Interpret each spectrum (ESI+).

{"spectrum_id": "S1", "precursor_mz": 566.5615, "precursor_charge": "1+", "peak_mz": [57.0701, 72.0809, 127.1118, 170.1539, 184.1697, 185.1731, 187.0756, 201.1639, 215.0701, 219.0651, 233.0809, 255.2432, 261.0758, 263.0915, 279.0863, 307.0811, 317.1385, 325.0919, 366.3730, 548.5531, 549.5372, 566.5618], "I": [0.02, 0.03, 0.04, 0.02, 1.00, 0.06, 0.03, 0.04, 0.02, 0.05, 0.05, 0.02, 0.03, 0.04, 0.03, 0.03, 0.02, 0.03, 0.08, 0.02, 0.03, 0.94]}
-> Tentative composition C35H72N3O2+. (p = 0.56). RT = 9.3 min.
Assigned peaks: 127.1118: C8H15O+; 184.1697: C11H22NO+; 366.3730: C24H48NO+; 566.5618: C35H72N3O2+ precursor

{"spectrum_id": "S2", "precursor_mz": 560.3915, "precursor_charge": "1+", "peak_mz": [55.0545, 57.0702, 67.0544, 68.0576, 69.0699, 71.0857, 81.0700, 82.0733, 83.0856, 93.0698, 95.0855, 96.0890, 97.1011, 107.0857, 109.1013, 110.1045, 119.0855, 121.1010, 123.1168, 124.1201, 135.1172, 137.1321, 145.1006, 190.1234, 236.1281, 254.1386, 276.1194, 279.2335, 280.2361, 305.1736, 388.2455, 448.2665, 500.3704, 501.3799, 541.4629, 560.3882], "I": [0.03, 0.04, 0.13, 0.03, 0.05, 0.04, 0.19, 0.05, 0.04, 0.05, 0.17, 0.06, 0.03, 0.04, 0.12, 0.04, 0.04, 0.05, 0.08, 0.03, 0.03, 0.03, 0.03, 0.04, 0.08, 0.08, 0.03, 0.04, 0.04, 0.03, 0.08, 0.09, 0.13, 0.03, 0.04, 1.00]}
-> Losses from the precursor: C2H4O2 to 500.3704. Fragments with one fitting formula: 137.1321 C10H17+, 135.1172 C10H15+, 123.1168 C9H15+, 121.1010 C9H13+, 119.0855 C9H11+, 109.1013 C8H13+, 107.0857 C8H11+, 97.1011 C7H13+, 95.0855 C7H11+, 93.0698 C7H9+, 83.0856 C6H11+, 81.0700 C6H9+, 71.0857 C5H11+, 69.0699 C5H9+, 67.0544 C5H7+, 57.0702 C4H9+, 55.0545 C4H7+. Ranked ion formulas (unconfirmed): C28H54N3O8+ 0.12. RT = 9.2 min

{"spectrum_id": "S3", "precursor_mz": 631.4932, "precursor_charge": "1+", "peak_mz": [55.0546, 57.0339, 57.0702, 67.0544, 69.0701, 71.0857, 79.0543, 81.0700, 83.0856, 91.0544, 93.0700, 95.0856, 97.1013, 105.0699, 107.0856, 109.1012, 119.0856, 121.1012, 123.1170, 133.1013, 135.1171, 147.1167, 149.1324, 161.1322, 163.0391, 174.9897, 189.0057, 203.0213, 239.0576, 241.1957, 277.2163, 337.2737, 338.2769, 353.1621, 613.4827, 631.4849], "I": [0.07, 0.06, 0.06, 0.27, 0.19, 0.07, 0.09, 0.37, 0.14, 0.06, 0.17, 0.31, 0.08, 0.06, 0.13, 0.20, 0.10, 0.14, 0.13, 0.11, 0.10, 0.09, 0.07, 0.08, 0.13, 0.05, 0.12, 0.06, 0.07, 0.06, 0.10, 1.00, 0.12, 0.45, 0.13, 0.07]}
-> Tentative composition C39H67O6+. RT = 9.2 min.
Assigned peaks: 55.0546: C4H7+; 57.0339: C3H5O+; 57.0702: C4H9+; 67.0544: C5H7+; 69.0701: C5H9+; 71.0857: C5H11+; 79.0543: C6H7+; 81.0700: C6H9+; 83.0856: C6H11+; 91.0544: C7H7+; 93.0700: C7H9+; 95.0856: C7H11+; 97.1013: C7H13+; 105.0699: C8H9+; 107.0856: C8H11+; 109.1012: C8H13+; 119.0856: C9H11+; 121.1012: C9H13+; 123.1170: C9H15+; 133.1013: C10H13+; 135.1171: C10H15+; 147.1167: C11H15+; 149.1324: C11H17+; 161.1322: C12H17+; 163.0391: C9H7O3+; 241.1957: C18H25+; 277.2163: C18H29O2+; 337.2737: C21H37O3+; 613.4827: C39H65O5+ loss of H2O

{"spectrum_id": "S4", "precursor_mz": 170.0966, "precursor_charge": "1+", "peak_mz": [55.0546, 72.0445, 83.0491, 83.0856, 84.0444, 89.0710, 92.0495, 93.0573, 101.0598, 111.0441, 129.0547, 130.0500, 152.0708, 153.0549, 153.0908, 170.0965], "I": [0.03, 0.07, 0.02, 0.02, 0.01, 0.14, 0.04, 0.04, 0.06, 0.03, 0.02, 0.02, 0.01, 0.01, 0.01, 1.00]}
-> The ion is C12H12N+. RT = 9.3 min

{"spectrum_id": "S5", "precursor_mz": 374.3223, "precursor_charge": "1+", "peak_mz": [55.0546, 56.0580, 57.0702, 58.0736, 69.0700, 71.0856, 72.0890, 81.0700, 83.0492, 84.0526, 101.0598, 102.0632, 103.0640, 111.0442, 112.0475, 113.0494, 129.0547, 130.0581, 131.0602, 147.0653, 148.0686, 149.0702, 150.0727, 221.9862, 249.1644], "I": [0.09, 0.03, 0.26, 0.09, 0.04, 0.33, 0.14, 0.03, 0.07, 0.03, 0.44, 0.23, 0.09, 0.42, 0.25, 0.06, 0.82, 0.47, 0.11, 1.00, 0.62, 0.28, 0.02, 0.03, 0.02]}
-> Fragments with one fitting formula: 147.0653 C6H11O4+, 129.0547 C6H9O3+, 111.0442 C6H7O2+, 101.0598 C5H9O2+, 83.0492 C5H7O+, 71.0856 C5H11+, 57.0702 C4H9+, 55.0546 C4H7+. RT = 9.3 min

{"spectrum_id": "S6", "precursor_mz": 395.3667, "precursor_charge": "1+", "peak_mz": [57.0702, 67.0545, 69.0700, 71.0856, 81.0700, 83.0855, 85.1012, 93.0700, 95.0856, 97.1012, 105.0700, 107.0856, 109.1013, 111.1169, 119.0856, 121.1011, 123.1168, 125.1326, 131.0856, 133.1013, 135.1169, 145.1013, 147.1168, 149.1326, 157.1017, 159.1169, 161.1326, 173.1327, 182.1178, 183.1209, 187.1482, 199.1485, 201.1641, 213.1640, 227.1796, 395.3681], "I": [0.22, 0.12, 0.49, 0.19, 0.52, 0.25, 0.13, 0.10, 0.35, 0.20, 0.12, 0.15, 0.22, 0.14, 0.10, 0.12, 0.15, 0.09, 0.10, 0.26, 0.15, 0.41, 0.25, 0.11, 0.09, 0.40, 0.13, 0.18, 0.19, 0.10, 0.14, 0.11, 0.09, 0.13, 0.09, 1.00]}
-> Ion C29H47+, likely [M+H-2H2O]+ of C29H50O2; structure open. Class: Steroids and steroid derivatives. (p = 0.86). RT = 9.3 min.
Assigned peaks: 57.0702: C4H9+; 67.0545: C5H7+; 69.0700: C5H9+; 71.0856: C5H11+; 81.0700: C6H9+; 83.0855: C6H11+; 85.1012: C6H13+; 93.0700: C7H9+; 95.0856: C7H11+; 97.1012: C7H13+; 105.0700: C8H9+; 107.0856: C8H11+; 109.1013: C8H13+; 111.1169: C8H15+; 119.0856: C9H11+; 121.1011: C9H13+; 123.1168: C9H15+; 125.1326: C9H17+; 131.0856: C10H11+; 133.1013: C10H13+; 135.1169: C10H15+; 145.1013: C11H13+; 147.1168: C11H15+; 149.1326: C11H17+; 157.1017: C12H13+; 159.1169: C12H15+; 161.1326: C12H17+; 173.1327: C13H17+; 187.1482: C14H19+; 199.1485: C15H19+ loss of C14H28; 201.1641: C15H21+ loss of C14H26; 213.1640: C16H21+ loss of C13H26; 227.1796: C17H23+ loss of C12H24; 395.3681: C29H47+ precursor

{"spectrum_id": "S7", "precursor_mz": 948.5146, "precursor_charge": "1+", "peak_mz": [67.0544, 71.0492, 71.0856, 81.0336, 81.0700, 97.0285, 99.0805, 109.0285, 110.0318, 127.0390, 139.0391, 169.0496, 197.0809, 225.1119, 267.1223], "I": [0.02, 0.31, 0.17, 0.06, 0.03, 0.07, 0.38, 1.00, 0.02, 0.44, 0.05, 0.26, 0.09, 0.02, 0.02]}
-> Tentative composition C46H78NO19+. (p = 0.60). RT = 9.2 min.
Assigned peaks: 71.0492: C4H7O+; 71.0856: C5H11+; 81.0336: C5H5O+; 97.0285: C5H5O2+; 99.0805: C6H11O+; 109.0285: C6H5O2+; 127.0390: C6H7O3+; 139.0391: C7H7O3+; 169.0496: C8H9O4+; 197.0809: C10H13O4+

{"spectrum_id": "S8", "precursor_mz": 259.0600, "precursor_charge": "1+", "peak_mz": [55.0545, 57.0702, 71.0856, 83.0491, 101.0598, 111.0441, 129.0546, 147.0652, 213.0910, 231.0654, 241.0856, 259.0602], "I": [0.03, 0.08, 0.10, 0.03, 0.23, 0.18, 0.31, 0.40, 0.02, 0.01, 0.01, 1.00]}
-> Tentative composition C14H11O5+. RT = 9.3 min

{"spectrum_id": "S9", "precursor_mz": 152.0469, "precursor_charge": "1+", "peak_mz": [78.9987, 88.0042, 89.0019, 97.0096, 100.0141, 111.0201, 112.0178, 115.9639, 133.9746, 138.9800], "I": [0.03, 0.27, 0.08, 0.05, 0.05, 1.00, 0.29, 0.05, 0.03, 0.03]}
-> Ranked ion formulas (unconfirmed): C9H7NNa+ 0.08. RT = 9.2 min

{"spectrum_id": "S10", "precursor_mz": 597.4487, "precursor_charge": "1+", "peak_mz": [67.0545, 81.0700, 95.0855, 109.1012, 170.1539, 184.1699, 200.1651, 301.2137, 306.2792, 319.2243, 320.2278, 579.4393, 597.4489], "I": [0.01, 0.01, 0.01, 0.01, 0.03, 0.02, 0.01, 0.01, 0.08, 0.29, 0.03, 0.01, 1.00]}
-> Tentative composition C36H62NaO5+. (p = 0.64). RT = 9.3 min.
Assigned peaks: 81.0700: C6H9+; 95.0855: C7H11+; 301.2137: C18H30NaO2+; 319.2243: C18H32NaO3+; 597.4489: C36H62NaO5+ precursor
Candidates for C36H62O5 [M+Na]+, with the chance of each: 0.10 CCC=CCC=CCC(O)CCCCCCCCC(=O)OC(CC=CCC=CCC)CCCCCCCCC(=O)O; 0.05 CCC=CCCC(O)CC=CCCCCCCCC(=O)OC(CC=CCCCCCCCC(=O)O)CCC=CCC; 0.85 something else

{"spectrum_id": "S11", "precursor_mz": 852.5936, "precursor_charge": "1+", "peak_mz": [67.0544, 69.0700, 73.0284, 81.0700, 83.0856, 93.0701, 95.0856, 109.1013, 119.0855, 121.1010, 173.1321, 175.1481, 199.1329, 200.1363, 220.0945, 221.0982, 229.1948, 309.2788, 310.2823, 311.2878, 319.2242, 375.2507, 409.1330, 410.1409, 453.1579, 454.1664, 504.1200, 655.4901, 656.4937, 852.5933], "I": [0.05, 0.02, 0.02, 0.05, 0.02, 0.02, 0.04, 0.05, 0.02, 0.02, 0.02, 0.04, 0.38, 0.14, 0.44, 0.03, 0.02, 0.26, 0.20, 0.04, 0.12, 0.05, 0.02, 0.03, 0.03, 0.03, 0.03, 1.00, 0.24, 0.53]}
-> Fragments with one fitting formula: 81.0700 C6H9+, 67.0544 C5H7+. RT = 9.3 min

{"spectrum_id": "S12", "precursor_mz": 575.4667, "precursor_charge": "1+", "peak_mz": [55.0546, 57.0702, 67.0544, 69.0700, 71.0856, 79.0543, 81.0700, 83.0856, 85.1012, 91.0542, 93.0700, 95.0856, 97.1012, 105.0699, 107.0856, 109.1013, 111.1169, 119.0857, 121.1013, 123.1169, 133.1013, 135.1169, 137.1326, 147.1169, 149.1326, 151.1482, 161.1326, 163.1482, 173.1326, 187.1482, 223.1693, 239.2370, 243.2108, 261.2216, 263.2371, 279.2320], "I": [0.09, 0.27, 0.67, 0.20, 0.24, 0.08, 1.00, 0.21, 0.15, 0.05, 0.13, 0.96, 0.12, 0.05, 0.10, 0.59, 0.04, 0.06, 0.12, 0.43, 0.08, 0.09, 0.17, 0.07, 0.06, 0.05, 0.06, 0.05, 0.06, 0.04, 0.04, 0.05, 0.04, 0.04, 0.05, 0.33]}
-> Tentative composition C36H63O5+. Class: Glycerolipids. (p = 0.86). RT = 9.2 min.
Assigned peaks: 55.0546: C4H7+; 57.0702: C4H9+; 67.0544: C5H7+; 69.0700: C5H9+; 71.0856: C5H11+; 79.0543: C6H7+; 81.0700: C6H9+; 83.0856: C6H11+; 85.1012: C6H13+; 91.0542: C7H7+; 93.0700: C7H9+; 95.0856: C7H11+; 97.1012: C7H13+; 105.0699: C8H9+; 107.0856: C8H11+; 109.1013: C8H13+; 111.1169: C8H15+; 119.0857: C9H11+; 121.1013: C9H13+; 123.1169: C9H15+; 133.1013: C10H13+; 135.1169: C10H15+; 137.1326: C10H17+; 147.1169: C11H15+; 149.1326: C11H17+; 151.1482: C11H19+; 161.1326: C12H17+; 163.1482: C12H19+; 173.1326: C13H17+; 187.1482: C14H19+; 239.2370: C16H31O+; 263.2371: C18H31O+; 279.2320: C18H31O2+

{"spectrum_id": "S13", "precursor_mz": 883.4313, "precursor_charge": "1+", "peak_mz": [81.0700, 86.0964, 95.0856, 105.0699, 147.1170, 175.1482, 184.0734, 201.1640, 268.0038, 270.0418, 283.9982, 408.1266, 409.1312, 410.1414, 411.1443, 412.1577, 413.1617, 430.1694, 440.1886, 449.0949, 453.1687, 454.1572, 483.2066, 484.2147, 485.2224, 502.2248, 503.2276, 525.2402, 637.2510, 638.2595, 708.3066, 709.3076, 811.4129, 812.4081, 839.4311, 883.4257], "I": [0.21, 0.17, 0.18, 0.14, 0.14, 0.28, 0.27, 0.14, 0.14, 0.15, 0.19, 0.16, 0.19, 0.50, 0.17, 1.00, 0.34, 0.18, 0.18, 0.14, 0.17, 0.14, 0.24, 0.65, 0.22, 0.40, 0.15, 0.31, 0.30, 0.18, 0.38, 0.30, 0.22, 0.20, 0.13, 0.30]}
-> Fragments with one fitting formula: 147.1170 C11H15+, 105.0699 C8H9+, 95.0856 C7H11+, 86.0964 C5H12N+, 81.0700 C6H9+. RT = 9.2 min

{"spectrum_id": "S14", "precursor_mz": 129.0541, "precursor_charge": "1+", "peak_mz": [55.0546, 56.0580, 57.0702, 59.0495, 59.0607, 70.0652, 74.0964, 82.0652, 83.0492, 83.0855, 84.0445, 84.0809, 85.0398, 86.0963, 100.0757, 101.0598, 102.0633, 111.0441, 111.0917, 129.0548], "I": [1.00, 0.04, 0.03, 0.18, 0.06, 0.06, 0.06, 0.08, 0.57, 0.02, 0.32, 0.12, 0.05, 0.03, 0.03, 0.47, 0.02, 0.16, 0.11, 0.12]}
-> Losses from the precursor: H2O to 111.0441, CO to 101.0598, CH2O2 to 83.0492, C2H2O3 to 55.0546. Fragments with one fitting formula: 111.0441 C6H7O2+, 101.0598 C5H9O2+, 85.0398 C3H5N2O+, 84.0445 C4H6NO+, 83.0492 C5H7O+, 59.0607 C2H7N2+, 59.0495 C3H7O+, 55.0546 C4H7+. Commonly read as 84.0445 (glutamate or glutamine fragment), though other structures fit. RT = 9.2 min

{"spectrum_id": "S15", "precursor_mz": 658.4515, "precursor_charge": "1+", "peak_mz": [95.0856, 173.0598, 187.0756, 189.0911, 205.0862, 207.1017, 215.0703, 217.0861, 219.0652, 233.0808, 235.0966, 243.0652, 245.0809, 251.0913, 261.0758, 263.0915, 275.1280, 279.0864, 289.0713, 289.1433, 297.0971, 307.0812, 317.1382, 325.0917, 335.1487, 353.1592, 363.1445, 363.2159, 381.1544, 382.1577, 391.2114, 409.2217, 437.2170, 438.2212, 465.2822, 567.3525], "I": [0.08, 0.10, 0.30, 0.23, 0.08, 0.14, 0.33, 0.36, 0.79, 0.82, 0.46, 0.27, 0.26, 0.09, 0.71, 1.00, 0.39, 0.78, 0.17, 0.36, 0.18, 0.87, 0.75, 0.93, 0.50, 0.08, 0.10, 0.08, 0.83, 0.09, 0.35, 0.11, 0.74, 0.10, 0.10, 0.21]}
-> Fragments with one fitting formula: 95.0856 C7H11+. RT = 9.3 min

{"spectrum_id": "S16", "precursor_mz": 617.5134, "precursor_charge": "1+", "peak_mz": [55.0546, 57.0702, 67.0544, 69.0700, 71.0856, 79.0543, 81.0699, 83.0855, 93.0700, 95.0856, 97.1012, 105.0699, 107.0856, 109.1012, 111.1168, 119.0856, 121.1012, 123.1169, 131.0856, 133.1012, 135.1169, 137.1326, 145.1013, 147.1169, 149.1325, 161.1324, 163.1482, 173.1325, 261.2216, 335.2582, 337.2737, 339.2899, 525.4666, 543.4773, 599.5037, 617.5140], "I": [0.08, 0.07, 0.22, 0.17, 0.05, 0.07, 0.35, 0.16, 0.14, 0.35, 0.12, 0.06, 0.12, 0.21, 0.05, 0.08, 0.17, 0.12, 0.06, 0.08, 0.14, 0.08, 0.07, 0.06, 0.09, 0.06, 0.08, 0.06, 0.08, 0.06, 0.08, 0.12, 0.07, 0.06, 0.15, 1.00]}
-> Tentative composition C39H69O5+. (p = 0.70). RT = 9.3 min.
Assigned peaks: 55.0546: C4H7+; 57.0702: C4H9+; 67.0544: C5H7+; 69.0700: C5H9+; 71.0856: C5H11+; 79.0543: C6H7+; 81.0699: C6H9+; 83.0855: C6H11+; 93.0700: C7H9+; 95.0856: C7H11+; 97.1012: C7H13+; 105.0699: C8H9+; 107.0856: C8H11+; 109.1012: C8H13+; 111.1168: C8H15+; 119.0856: C9H11+; 121.1012: C9H13+; 123.1169: C9H15+; 131.0856: C10H11+; 133.1012: C10H13+; 135.1169: C10H15+; 137.1326: C10H17+; 145.1013: C11H13+; 147.1169: C11H15+; 149.1325: C11H17+; 161.1324: C12H17+; 163.1482: C12H19+; 173.1325: C13H17+; 261.2216: C18H29O+; 335.2582: C21H35O3+; 337.2737: C21H37O3+; 339.2899: C21H39O3+; 525.4666: C36H61O2+ loss of C3H8O3; 543.4773: C36H63O3+ loss of C3H6O2; 599.5037: C39H67O4+ loss of H2O; 617.5140: C39H69O5+ precursor

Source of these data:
Species: Alternaria
Instrument: Q Exactive
Preparation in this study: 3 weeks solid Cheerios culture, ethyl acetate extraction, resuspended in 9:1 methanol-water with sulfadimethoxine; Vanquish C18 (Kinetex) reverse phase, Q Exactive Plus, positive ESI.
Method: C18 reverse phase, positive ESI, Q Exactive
Material: fungal culture extract
Time: 3 weeks
Extract: ethyl acetate
Data set: Chemical and Genetic Fungal Diversity
